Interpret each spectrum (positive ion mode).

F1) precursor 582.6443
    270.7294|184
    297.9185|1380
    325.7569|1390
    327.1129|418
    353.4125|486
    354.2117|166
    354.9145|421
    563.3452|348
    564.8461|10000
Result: Reads as inorganic or metal-containing ion. Estimated probability 0.65. Retention 69.2 min.

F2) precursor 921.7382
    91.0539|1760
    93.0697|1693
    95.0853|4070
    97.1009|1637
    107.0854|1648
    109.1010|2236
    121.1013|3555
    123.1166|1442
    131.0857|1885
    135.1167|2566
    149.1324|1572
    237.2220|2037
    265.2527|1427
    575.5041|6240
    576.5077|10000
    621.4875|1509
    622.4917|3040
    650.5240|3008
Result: Fragments with one fitting formula: 149.1324 C11H17+, 135.1167 C10H15+, 131.0857 C10H11+, 123.1166 C9H15+, 121.1013 C9H13+, 109.1010 C8H13+, 107.0854 C8H11+, 97.1009 C7H13+, 95.0853 C7H11+, 93.0697 C7H9+, 91.0539 C7H7+. Commonly read as 91.0539 (benzyl or tropylium), though other structures fit. Retention 69.3 min.

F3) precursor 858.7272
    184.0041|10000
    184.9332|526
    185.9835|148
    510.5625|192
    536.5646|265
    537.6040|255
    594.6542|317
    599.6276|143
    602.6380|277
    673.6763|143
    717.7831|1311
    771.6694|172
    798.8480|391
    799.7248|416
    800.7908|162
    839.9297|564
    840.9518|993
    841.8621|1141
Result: Best ion formula, uncertain: C50H101NO7P+. Another ion of the same compound would help confirm this. Retention 69.1 min.

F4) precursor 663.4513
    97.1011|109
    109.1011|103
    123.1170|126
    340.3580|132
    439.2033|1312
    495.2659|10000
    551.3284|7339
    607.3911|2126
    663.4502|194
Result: Likely Tris(2,4-di-tert-butylphenyl)phosphate, CC(C)(C)c1ccc(OP(=O)(Oc2ccc(C(C)(C)C)cc2C(C)(C)C)Oc2ccc(C(C)(C)C)cc2C(C)(C)C)c(C(C)(C)C)c1 or a close isomer (C42H63O4P, [M+H]+). Likely class: Organic phosphoric acids and derivatives. Estimated probability 0.75. Retention 68.5 min.
Structure candidates for C42H63O4P [M+H]+, most likely first: Tris(2,4-di-tert-butylphenyl)phosphate, CC(C)(C)c1ccc(OP(=O)(Oc2ccc(C(C)(C)C)cc2C(C)(C)C)Oc2ccc(C(C)(C)C)cc2C(C)(C)C)c(C(C)(C)C)c1, p=0.40 | tris(3,5-ditert-butylphenyl) phosphate, CC(C)(C)c1cc(OP(=O)(Oc2cc(C(C)(C)C)cc(C(C)(C)C)c2)Oc2cc(C(C)(C)C)cc(C(C)(C)C)c2)cc(C(C)(C)C)c1, p=0.04 | other, p=0.56
Peak formulas, by exact mass: 439.2033: C26H32O4P+ | 495.2659: C30H40O4P+ | 551.3284: C34H48O4P+ | 607.3911: C38H56O4P+ | 663.4502: C42H64O4P+ (precursor)

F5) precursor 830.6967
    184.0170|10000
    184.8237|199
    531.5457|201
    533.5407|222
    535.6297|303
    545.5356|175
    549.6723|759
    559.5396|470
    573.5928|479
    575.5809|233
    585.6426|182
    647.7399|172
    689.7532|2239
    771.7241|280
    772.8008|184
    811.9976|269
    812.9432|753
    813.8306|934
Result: Best ion formula, uncertain: C48H97NO7P+. This scan alone may not settle the call. Retention 68.8 min.

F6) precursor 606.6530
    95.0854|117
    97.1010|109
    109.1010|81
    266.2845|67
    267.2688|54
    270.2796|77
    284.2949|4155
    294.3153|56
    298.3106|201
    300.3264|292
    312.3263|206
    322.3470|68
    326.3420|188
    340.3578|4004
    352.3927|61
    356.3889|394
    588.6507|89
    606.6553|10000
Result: Best ion formula, uncertain: C41H84NO+. Estimated probability 0.67. Retention 68.9 min.
Structure candidates for C41H83NO [M+H]+, most likely first: CCCCCCCCCCCCCCCCCCCCCC(=O)NCCCCCCCCCCCCCCCCCCC (in silico), p=0.07 | CCCCCCCCCCCCCCCCCCCCCCCNC(=O)CCCCCCCCCCCCCCCCC (in silico), p=0.05 | other, p=0.88
Peak formulas, by exact mass: 284.2949: C18H38NO+ | 298.3106: C19H40NO+ | 300.3264: C19H42NO+ | 312.3263: C20H42NO+ | 326.3420: C21H44NO+ | 340.3578: C22H46NO+ | 356.3889: C23H50NO+ | 606.6553: C41H84NO+ (precursor)

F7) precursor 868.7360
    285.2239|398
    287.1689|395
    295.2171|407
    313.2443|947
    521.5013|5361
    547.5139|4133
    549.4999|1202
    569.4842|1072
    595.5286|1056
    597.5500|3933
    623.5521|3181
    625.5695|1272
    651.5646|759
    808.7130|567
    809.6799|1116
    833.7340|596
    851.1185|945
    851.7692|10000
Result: Best ion formula, uncertain: C55H98NO6+. Retention 68.8 min.

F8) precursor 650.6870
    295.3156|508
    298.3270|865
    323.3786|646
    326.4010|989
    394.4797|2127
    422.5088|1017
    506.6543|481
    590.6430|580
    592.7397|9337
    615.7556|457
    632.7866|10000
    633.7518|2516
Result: Reads as inorganic or metal-containing ion. Estimated probability 0.65. Retention 68.4 min.

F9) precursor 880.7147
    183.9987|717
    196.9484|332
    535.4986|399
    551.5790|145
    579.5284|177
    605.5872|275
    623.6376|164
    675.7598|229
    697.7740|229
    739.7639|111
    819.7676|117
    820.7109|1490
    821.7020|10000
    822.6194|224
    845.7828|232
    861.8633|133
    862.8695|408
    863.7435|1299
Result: Best ion formula, uncertain: C52H99NO7P+. Estimated probability 0.51. Retention 69.2 min.
Peak formulas, by exact mass: 820.7109: C51H97O5P+• | 821.7020: C50H96NO5P+•

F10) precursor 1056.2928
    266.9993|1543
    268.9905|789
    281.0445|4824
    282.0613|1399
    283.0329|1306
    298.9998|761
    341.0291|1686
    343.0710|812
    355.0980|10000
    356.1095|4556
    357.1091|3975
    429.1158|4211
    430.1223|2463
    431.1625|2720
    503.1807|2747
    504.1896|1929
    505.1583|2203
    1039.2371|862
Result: Reads as siloxane background ion. This scan alone may not settle the call. Estimated probability 0.93. Retention 68.2 min.

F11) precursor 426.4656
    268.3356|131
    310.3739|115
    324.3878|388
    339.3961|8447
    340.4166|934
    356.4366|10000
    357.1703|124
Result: The ion is C28H60NO+. This scan alone may not settle the call. Retention 68.2 min.

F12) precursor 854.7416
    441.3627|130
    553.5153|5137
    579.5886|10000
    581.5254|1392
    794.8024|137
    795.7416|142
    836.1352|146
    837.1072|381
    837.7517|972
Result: The ion is C51H100NO8+. This scan alone may not settle the call. Retention 68.1 min.

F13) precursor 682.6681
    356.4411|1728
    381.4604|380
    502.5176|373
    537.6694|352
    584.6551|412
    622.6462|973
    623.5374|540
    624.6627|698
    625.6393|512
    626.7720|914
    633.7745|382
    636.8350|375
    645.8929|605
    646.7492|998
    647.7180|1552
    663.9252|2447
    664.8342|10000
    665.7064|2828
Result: Best ion formula, uncertain: C43H88NO4+. This scan alone may not settle the call. Retention 68.1 min.

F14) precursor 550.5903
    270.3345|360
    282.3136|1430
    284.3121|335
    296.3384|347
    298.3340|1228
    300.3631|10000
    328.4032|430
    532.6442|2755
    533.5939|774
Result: Best ion formula, uncertain: C37H76NO+. This scan alone may not settle the call. Retention 68.3 min.

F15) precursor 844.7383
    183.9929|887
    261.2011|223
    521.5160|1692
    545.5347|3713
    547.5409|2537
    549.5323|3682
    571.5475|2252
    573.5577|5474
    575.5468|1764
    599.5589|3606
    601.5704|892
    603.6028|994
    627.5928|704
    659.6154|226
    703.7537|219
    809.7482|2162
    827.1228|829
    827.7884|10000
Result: Best ion formula, uncertain: C53H98NO6+. Retention 69.2 min.

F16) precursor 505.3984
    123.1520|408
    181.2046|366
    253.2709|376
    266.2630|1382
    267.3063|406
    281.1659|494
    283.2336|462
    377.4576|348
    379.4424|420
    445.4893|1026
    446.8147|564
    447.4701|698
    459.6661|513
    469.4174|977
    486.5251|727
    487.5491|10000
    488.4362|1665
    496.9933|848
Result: Best ion formula, uncertain: C30H53N2O4+. This scan alone may not settle the call. Retention 68.5 min.

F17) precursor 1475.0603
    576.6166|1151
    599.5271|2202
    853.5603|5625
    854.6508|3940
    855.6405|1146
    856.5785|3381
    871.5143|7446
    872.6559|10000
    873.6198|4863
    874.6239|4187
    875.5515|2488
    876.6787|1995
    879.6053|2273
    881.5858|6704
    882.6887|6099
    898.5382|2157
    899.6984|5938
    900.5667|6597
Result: Best ion formula, uncertain: C81H154NO17P2+. This scan alone may not settle the call. Some main peaks are unassigned, so the spectrum may be mixed. Retention 67.7 min.

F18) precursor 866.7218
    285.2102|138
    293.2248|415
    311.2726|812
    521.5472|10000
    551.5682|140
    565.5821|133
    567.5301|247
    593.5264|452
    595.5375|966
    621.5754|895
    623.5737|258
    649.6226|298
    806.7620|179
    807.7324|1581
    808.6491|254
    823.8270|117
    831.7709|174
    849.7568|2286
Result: Best ion formula, uncertain: C55H96NO6+. Retention 68.4 min.

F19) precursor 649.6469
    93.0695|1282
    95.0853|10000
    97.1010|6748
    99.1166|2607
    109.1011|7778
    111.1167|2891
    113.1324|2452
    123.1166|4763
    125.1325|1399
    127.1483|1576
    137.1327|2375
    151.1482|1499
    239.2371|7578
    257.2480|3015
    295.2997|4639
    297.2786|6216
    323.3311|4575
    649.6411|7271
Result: Formula candidates: C43H85O3+ 0.88. The first would be C43H84O3 as [M+H]+. If C43H85O3+: fragments: 323.3311 C22H43O+, 297.2786 C19H37O2+, 295.2997 C20H39O+, 257.2480 C16H33O2+, 239.2371 C16H31O+, 151.1482 C11H19+, 137.1327 C10H17+, 127.1483 C9H19+, 125.1325 C9H17+, 123.1166 C9H15+, 113.1324 C8H17+, 111.1167 C8H15+, 109.1011 C8H13+, 99.1166 C7H15+, 97.1010 C7H13+, 95.0853 C7H11+, 93.0695 C7H9+. Retention 69.3 min.

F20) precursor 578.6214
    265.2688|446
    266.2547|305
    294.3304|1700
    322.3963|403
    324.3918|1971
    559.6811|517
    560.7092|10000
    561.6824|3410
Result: Reads as inorganic or metal-containing ion. Estimated probability 0.80. Retention 68.5 min.

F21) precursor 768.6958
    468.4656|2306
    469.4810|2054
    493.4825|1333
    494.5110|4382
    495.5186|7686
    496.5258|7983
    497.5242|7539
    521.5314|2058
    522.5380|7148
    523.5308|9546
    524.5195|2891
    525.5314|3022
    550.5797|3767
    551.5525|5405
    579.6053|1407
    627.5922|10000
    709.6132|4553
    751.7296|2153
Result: Best ion formula, uncertain: C47H92NO6+. The selected precursor is its M+2 isotope peak. Retention 68.7 min.

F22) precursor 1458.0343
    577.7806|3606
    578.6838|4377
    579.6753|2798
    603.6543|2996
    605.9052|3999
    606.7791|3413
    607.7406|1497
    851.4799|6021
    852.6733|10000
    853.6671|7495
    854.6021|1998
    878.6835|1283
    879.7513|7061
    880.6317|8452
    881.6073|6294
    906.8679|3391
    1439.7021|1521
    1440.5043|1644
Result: Best ion formula, uncertain: C81H151O17P2+. Another ion of the same compound would help confirm this. Some main peaks are unassigned, so the spectrum may be mixed. Retention 68.0 min.

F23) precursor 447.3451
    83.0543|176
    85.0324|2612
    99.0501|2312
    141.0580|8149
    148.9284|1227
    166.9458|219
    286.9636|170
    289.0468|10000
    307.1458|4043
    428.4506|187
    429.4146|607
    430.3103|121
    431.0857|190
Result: Best ion formula, uncertain: C28H47O4+. This scan alone may not settle the call. Some main peaks are unassigned, so the spectrum may be mixed. Retention 68.2 min.

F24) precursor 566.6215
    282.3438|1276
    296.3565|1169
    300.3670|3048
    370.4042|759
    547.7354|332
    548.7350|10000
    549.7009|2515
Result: The ion is C38H80NO+. This scan alone may not settle the call. Retention 68.4 min.

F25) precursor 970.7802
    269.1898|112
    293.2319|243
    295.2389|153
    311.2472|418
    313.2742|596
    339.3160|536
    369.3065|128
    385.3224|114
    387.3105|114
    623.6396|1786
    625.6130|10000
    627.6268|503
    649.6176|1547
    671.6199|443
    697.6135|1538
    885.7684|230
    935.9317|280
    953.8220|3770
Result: Ion C63H104NO6+, likely [M+NH4]+ of C63H100O6; structure open. This scan alone may not settle the call. Estimated probability 0.81. Retention 69.3 min.
Peak formulas, by exact mass: 313.2742: C19H37O3+ | 623.6396: C44H81N+• | 625.6130: C40H81O4+ | 627.6268: C40H83O4+ | 649.6176: C45H79NO+• | 671.6199: C41H83O6+ | 697.6135: C46H81O4+

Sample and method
Organism or sample type: Homo sapiens
Instrument: LTQ Orbitrap Velos
Time: 0 hours
Material: Calu-3 2B4 cells
Treatment: MERS-CoV delta16 mutant infection
Method: lipidomics, positive mode
Dataset: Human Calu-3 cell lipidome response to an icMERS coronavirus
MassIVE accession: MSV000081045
